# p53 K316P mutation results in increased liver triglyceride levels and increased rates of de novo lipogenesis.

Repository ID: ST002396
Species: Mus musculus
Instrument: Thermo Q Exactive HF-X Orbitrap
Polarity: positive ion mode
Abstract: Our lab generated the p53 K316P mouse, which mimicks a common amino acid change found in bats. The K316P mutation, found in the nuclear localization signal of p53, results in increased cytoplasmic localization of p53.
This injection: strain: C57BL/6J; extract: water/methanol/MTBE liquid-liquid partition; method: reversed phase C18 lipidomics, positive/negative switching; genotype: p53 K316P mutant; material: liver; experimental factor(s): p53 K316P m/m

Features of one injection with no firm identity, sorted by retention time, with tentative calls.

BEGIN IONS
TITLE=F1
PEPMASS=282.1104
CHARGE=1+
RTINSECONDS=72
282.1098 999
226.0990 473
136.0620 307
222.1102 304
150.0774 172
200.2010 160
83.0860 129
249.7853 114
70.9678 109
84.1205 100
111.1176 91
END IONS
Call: Fragments with one fitting formula: 111.1176 C8H15+, 83.0860 C6H11+.

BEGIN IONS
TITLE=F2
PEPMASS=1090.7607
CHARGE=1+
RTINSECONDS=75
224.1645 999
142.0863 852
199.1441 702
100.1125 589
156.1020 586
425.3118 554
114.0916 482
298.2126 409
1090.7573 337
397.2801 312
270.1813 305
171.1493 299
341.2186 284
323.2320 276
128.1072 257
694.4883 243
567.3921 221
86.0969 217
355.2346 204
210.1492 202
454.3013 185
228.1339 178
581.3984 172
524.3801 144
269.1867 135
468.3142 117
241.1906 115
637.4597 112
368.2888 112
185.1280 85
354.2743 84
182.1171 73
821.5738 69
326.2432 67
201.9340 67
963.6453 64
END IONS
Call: C55H100N11O11+; most likely C55H99N11O11 as [M+H]+. No structure assigned.
Structure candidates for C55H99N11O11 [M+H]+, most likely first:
  0.17 CCC1NC(=O)CN(C)C(=O)C(C(C)C)N(C)C(=O)C(CC(C)C)N(C)C(=O)C(CC(C)C)N(C)C(=O)C(C)NC(=O)C(C)NC(=O)C(CC(C)C)N(C)C(=O)C(C(C)C)NC(=O)C(CC(C)C)N(C)C(=O)CN(C)C1=O
  0.83 none of these
Peaks:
  86.0969 = C5H12N+
  100.1125 = C6H14N+
  114.0916 = C6H12NO+
  128.1072 = C7H14NO+
  142.0863 = C7H12NO2+
  156.1020 = C8H14NO2+
  171.1493 = C9H19N2O+
  199.1441 = C10H19N2O2+
  210.1492 = C12H20NO2+
  224.1645 = C13H22NO2+
  228.1339 = C8H16N6O2+•
  269.1867 = C14H25N2O3+
  270.1813 = C13H24N3O3+
  323.2320 = C14H27N8O+
  326.2432 = C13H28N9O+
  354.2743 = C15H32N9O+
  1090.7573 = C55H100N11O11+ precursor

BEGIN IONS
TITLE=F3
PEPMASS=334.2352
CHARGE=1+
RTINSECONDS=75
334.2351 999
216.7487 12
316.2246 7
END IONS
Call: Ion formula probably C18H33NNaO3+. This scan alone may not settle the call.

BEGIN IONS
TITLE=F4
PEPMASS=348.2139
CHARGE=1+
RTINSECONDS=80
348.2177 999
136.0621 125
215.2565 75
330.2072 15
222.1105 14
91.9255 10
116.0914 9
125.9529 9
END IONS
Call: Ion formula probably C18H31NNaO4+. Another ion of the same compound would help confirm this. The spectrum may be mixed.

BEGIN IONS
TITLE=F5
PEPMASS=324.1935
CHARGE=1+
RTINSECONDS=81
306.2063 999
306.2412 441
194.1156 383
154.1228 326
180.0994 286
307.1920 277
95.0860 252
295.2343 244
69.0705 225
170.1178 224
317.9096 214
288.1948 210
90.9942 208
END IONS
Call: Fragments with one fitting formula: 95.0860 C7H11+, 69.0705 C5H9+.

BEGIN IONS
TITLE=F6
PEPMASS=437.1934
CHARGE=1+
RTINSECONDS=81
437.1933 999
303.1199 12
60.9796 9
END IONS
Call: Ion formula probably C24H30NaO6+. This scan alone may not settle the call.

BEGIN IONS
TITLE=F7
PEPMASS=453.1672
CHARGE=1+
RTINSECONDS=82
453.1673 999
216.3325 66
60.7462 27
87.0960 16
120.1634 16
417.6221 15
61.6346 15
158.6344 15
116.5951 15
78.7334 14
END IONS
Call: Ion formula probably C24H30KO6+. Another ion of the same compound would help confirm this.

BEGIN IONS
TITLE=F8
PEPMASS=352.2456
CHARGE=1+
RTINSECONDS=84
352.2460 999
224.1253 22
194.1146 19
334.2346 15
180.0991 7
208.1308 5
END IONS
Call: Ion formula probably C18H35NNaO4+. Another ion of the same compound would help confirm this.

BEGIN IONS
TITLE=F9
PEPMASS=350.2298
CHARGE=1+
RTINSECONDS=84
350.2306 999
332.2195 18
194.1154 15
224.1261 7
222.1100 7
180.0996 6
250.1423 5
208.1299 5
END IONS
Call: Ion formula probably C18H33NNaO4+. This scan alone may not settle the call. The spectrum may be mixed.
Peaks:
  180.0996 = C8H15NNaO2+
  194.1154 = C9H17NNaO2+
  222.1100 = C10H17NNaO3+
  224.1261 = C10H19NNaO3+
  250.1423 = C12H21NNaO3+
  350.2306 = C18H33NNaO4+ precursor

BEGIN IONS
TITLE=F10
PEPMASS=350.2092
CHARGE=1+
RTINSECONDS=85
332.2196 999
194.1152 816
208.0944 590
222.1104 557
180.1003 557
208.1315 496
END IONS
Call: Composition C18H33KNO3+; not identified further. Another ion of the same compound would help confirm this. The spectrum may be mixed.

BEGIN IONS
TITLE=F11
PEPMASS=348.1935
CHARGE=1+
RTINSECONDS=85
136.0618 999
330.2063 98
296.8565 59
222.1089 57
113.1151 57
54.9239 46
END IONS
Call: Composition C18H31KNO3+; not identified further. Another ion of the same compound would help confirm this.

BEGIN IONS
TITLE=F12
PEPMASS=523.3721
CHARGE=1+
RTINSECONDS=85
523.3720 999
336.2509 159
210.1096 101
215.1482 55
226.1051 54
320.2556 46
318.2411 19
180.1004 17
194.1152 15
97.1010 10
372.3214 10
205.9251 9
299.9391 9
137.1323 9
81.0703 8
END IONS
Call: Fragments with one fitting formula: 97.1010 C7H13+, 81.0703 C6H9+.

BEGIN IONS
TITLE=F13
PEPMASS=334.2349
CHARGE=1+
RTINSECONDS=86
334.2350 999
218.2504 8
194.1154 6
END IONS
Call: Ion formula probably C18H33NNaO3+. This scan alone may not settle the call.

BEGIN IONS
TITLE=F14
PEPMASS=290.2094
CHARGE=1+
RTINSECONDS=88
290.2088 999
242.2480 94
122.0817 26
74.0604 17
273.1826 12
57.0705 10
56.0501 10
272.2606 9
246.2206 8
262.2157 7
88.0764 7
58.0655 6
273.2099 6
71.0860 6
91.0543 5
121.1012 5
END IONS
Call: Composition C16H29NNaO2+; not identified further. Another ion of the same compound would help confirm this.

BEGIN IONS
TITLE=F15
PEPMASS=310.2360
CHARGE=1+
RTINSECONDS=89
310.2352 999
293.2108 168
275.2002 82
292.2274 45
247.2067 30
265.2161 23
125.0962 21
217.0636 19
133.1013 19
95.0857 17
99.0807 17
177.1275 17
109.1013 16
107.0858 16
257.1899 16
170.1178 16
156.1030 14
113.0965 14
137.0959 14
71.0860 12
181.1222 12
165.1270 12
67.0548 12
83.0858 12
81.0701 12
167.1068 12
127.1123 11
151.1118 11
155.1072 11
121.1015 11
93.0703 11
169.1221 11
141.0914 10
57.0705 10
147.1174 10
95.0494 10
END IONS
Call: Neutral losses: NH3 to 293.2108, H2O to 292.2274, H2O + NH3 to 275.2002, CH3NO to 265.2161. Fragments with one fitting formula: 133.1013 C10H13+, 127.1123 C8H15O+, 113.0965 C7H13O+, 109.1013 C8H13+, 107.0858 C8H11+, 99.0807 C6H11O+, 95.0857 C7H11+, 95.0494 C6H7O+, 93.0703 C7H9+, 83.0858 C6H11+, 81.0701 C6H9+, 71.0860 C5H11+, 67.0548 C5H7+, 57.0705 C4H9+.

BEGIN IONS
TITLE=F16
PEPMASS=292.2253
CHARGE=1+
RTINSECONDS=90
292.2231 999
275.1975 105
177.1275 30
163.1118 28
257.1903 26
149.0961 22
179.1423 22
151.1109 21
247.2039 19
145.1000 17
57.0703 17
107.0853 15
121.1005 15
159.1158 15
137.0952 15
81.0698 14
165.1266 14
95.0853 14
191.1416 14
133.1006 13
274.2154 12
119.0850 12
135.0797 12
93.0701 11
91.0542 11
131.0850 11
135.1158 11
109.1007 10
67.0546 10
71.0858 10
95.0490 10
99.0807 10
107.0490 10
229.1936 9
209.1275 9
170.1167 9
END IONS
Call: Neutral losses: H2O to 274.2154, CH3NO to 247.2039. Fragments with one fitting formula: 107.0853 C8H11+, 99.0807 C6H11O+, 95.0853 C7H11+, 91.0542 C7H7+, 81.0698 C6H9+, 71.0858 C5H11+, 67.0546 C5H7+, 57.0703 C4H9+.
